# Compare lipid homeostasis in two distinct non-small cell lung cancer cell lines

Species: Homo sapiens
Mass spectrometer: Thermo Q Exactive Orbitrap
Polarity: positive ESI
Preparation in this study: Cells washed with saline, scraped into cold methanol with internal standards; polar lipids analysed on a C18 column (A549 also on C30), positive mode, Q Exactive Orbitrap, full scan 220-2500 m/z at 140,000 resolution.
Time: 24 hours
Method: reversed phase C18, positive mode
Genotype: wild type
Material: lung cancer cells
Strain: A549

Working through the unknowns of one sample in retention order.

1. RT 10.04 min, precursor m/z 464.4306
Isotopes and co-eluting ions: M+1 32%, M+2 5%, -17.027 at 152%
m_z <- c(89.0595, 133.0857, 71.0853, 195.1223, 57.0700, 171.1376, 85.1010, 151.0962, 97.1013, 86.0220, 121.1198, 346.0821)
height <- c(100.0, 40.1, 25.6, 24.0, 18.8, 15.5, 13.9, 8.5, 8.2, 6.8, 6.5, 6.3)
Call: Tentatively 2-[2-[2-(2-octadecoxyethoxy)ethoxy]ethoxy]ethanol, CCCCCCCCCCCCCCCCCCOCCOCCOCCOCCO or a related isomer (C26H54O5, [M+NH4]+). Likely class: Organooxygen compounds.
Peaks:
  m/z 195.1223 C8H19O5+
  m/z 171.1376 C10H19O2+
  m/z 151.0962 C6H15O4+
  m/z 97.1013 C7H13+
  m/z 85.1010 C6H13+
  m/z 71.0853 C5H11+
  m/z 57.0700 C4H9+
Structure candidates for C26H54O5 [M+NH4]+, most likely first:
  0.65 2-[2-[2-(2-octadecoxyethoxy)ethoxy]ethoxy]ethanol, CCCCCCCCCCCCCCCCCCOCCOCCOCCOCCO
  0.35 not listed

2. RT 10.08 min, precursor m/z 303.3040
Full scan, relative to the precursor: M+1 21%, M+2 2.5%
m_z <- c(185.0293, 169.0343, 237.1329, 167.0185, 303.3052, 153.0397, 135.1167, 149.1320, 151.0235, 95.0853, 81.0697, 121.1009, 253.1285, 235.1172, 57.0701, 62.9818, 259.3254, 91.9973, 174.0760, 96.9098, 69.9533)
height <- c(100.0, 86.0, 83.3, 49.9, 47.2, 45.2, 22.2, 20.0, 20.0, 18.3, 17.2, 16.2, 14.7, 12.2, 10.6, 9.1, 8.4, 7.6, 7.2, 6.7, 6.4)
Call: The ion is C22H39+. May be an in-source fragment. Much of the strong signal is not assigned to this ion.

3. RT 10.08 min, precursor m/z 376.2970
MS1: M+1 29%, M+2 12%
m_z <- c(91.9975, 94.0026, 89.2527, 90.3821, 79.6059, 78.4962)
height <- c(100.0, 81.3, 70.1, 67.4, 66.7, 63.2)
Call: The ion is C22H43KNO+. This ion alone may not settle the call. Much of the strong signal is not assigned to this ion.

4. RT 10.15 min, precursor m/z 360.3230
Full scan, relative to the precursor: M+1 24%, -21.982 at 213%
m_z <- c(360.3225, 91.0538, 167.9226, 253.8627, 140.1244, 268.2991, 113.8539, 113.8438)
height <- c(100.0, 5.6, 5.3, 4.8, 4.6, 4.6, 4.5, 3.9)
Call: The ion is C22H43NNaO+. This ion alone may not settle the call.

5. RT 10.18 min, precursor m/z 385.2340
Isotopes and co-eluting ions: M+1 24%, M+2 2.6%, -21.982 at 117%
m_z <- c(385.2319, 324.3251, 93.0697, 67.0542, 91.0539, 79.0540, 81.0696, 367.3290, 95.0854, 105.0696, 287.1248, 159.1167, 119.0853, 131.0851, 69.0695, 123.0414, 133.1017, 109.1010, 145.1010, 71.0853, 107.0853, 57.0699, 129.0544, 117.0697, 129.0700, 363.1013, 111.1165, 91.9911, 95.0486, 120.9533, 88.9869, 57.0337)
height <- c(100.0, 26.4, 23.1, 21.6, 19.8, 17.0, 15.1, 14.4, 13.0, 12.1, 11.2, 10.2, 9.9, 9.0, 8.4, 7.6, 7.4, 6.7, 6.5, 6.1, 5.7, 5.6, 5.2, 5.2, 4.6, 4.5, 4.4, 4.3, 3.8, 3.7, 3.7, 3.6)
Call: C22H34NaO4+; most likely C22H34O4 as [M+Na]+. No structure assigned.
Peaks:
  m/z 385.2319 precursor
  m/z 287.1248 C15H20NaO4+ (loss of C7H14)
  m/z 159.1167 C12H15+
  m/z 145.1010 C11H13+
  m/z 133.1017 C10H13+
  m/z 131.0851 C10H11+
  m/z 129.0700 C10H9+
  m/z 129.0544 C6H9O3+
  m/z 123.0414 C5H8NaO2+
  m/z 119.0853 C9H11+
  m/z 117.0697 C9H9+
  m/z 111.1165 C8H15+
  m/z 109.1010 C8H13+
  m/z 107.0853 C8H11+
  m/z 105.0696 C8H9+
  m/z 95.0854 C7H11+
  m/z 95.0486 C6H7O+
  m/z 93.0697 C7H9+
  m/z 91.0539 C7H7+
  m/z 88.9869 C2HO4+
  m/z 81.0696 C6H9+
  m/z 79.0540 C6H7+
  m/z 71.0853 C5H11+
  m/z 69.0695 C5H9+
  m/z 67.0542 C5H7+
  m/z 57.0699 C4H9+
  m/z 57.0337 C3H5O+

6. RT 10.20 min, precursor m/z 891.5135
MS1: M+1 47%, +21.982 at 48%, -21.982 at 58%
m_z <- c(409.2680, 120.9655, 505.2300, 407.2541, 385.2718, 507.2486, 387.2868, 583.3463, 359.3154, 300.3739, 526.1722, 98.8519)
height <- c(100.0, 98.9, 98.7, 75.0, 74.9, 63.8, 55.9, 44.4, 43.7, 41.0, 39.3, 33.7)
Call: Ion formula probably C50H77NaO10P+. Likely class: Glycerophospholipids.
Peaks:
  m/z 505.2300 C25H39NaO7P+
  m/z 359.3154 C21H43O4+

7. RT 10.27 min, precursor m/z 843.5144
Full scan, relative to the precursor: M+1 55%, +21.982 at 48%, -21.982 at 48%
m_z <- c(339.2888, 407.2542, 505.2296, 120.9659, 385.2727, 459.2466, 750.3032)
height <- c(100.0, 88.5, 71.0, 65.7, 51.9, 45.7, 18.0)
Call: Ion formula probably C46H77NaO10P+.
Peaks:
  m/z 505.2296 C25H39NaO7P+
  m/z 459.2466 C21H41NaO7P+
  m/z 385.2727 C25H37O3+
  m/z 339.2888 C21H39O3+

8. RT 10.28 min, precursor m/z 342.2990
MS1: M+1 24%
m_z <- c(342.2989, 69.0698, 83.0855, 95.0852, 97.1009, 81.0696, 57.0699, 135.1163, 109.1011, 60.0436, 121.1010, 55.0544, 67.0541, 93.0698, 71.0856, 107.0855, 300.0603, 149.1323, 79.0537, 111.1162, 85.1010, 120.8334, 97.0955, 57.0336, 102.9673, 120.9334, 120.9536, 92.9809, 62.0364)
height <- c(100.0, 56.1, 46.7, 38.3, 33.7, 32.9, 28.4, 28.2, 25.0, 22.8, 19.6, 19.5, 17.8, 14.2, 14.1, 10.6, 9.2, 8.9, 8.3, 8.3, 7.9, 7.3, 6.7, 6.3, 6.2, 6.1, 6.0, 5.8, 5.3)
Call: Ion formula probably C20H40NO3+.
Peaks:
  m/z 342.2989 precursor
  m/z 149.1323 C11H17+
  m/z 135.1163 C10H15+
  m/z 121.1010 C9H13+
  m/z 111.1162 C8H15+
  m/z 109.1011 C8H13+
  m/z 107.0855 C8H11+
  m/z 97.1009 C7H13+
  m/z 95.0852 C7H11+
  m/z 93.0698 C7H9+
  m/z 85.1010 C6H13+
  m/z 83.0855 C6H11+
  m/z 81.0696 C6H9+
  m/z 79.0537 C6H7+
  m/z 71.0856 C5H11+
  m/z 69.0698 C5H9+
  m/z 67.0541 C5H7+
  m/z 60.0436 C2H6NO+
  m/z 57.0699 C4H9+
  m/z 57.0336 C3H5O+
  m/z 55.0544 C4H7+

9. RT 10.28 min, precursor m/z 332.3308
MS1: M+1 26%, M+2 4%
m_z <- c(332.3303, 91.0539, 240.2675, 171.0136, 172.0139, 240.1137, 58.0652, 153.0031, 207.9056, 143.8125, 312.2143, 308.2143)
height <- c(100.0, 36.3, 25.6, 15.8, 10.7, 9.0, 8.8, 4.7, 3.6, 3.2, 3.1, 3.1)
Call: Tentatively Benzyl-dimethyl-tetradecylammonium, CCCCCCCCCCCCCC[N+](C)(C)Cc1ccccc1 or a related isomer (C23H42N, [M]+). Likely class: Benzene and substituted derivatives.
Peaks:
  m/z 332.3303 precursor
  m/z 240.2675 C16H34N+ (loss of C7H8)
  m/z 91.0539 C7H7+
  m/z 58.0652 C3H8N+
Structure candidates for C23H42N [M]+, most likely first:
  0.62 Benzyl-dimethyl-tetradecylammonium, CCCCCCCCCCCCCC[N+](C)(C)Cc1ccccc1
  0.38 not listed

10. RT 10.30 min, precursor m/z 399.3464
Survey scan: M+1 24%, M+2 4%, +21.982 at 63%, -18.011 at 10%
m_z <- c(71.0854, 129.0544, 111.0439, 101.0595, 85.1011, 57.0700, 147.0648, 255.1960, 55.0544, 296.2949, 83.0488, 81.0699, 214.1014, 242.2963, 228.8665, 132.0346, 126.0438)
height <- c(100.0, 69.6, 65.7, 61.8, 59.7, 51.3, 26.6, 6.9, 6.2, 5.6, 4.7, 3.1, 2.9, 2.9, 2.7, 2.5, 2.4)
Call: C24H47O4+; most likely C24H46O4 as [M+H]+. No structure assigned. Likely class: Fatty Acyls.
Peaks:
  m/z 255.1960 C15H27O3+
  m/z 147.0648 C6H11O4+
  m/z 129.0544 C6H9O3+
  m/z 111.0439 C6H7O2+
  m/z 101.0595 C5H9O2+
  m/z 85.1011 C6H13+
  m/z 83.0488 C5H7O+
  m/z 71.0854 C5H11+
  m/z 57.0700 C4H9+
  m/z 55.0544 C4H7+
Structure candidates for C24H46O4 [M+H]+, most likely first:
  0.16 bis(7-methyloctyl) hexanedioate, CC(C)CCCCCCOC(=O)CCCCC(=O)OCCCCCCC(C)C
  0.03 dinonyl hexanedioate, CCCCCCCCCOC(=O)CCCCC(=O)OCCCCCCCCC
  0.81 not listed

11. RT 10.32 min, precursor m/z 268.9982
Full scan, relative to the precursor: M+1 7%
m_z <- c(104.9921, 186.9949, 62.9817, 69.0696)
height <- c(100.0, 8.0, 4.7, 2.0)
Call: Probably not a sample metabolite as such: salt cluster ion, C6H9O6Na4+.

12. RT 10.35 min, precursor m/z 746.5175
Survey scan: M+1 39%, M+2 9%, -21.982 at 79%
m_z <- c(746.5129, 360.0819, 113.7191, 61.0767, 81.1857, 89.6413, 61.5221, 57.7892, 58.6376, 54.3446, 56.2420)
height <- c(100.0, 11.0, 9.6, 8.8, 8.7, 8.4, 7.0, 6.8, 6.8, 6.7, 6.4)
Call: The ion is C41H73NNaO9+. This ion alone may not settle the call.

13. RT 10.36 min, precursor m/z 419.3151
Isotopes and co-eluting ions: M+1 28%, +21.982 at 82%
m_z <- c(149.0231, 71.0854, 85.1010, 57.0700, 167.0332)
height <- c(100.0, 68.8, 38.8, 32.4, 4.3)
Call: C26H43O4+; most likely C26H42O4 as [M+H]+. No structure assigned. Likely class: Benzene and substituted derivatives.
Peaks:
  m/z 167.0332 C8H7O4+
  m/z 149.0231 C8H5O3+
  m/z 85.1010 C6H13+
  m/z 71.0854 C5H11+
  m/z 57.0700 C4H9+
Structure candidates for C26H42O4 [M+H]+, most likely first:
  0.30 Diisononyl phthalate, CC(C)CCCCCCOC(=O)c1ccccc1C(=O)OCCCCCCC(C)C
  0.05 Bis(3,5,5-trimethylhexyl) phthalate, CC(CCOC(=O)c1ccccc1C(=O)OCCC(C)CC(C)(C)C)CC(C)(C)C
  0.03 bis(2,4-dimethylheptyl) benzene-1,2-dicarboxylate, CCCC(C)CC(C)COC(=O)c1ccccc1C(=O)OCC(C)CC(C)CCC
  0.62 not listed

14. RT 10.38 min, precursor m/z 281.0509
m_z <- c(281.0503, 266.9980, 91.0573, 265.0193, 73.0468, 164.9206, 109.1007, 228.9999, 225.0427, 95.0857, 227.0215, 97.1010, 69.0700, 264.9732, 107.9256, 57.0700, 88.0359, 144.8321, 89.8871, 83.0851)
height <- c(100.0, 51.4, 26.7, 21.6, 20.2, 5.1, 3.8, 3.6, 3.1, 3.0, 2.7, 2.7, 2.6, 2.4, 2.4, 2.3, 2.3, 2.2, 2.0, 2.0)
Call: Likely siloxane background ion.

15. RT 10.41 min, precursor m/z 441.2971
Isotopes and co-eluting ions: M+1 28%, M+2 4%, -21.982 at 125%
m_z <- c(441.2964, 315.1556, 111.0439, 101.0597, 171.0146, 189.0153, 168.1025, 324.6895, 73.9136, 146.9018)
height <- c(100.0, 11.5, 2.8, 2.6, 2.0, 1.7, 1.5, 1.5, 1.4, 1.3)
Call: C26H42NaO4+; most likely C26H42O4 as [M+Na]+. No structure assigned. Likely class: Benzene and substituted derivatives.
Peaks:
  m/z 441.2964 precursor
  m/z 315.1556 C17H24NaO4+
  m/z 189.0153 C8H6NaO4+
  m/z 111.0439 C6H7O2+
  m/z 101.0597 C5H9O2+
Structure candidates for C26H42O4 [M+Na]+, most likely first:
  0.49 Diisononyl phthalate, CC(C)CCCCCCOC(=O)c1ccccc1C(=O)OCCCCCCC(C)C
  0.03 CCCCCCCCCOC(=O)c1ccccc1C(=O)OCC(C)CCC(C)CC
  0.48 not listed
